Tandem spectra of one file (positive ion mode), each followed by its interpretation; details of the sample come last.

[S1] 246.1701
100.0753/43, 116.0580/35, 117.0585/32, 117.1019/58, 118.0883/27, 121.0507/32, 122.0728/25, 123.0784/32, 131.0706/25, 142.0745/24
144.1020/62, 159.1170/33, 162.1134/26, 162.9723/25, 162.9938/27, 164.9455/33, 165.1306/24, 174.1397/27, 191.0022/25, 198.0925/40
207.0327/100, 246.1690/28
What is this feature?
Best ion formula, uncertain: C12H24NO4+. This scan alone may not settle the call. Some main peaks are unassigned, so the spectrum may be mixed. Retention time: 5.7 min. Collision energy 15.

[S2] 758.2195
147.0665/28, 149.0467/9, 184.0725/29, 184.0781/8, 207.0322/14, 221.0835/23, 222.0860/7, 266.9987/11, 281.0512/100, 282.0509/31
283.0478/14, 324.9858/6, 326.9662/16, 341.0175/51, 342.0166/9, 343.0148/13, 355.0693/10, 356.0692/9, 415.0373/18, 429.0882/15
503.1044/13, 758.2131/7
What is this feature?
Likely siloxane background ion. (p = 0.95). Retention time: 5.9 min. Collision energy 15.

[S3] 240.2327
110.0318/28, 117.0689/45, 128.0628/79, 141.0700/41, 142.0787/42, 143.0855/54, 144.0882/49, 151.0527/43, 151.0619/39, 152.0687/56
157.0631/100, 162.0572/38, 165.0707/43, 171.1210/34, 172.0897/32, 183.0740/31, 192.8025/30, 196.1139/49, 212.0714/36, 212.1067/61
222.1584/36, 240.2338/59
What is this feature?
Unknown. The spectrum may be mixed. Retention time: 5.9 min. Collision energy 15.

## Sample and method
MS platform: Waters SYNAPT G2-S
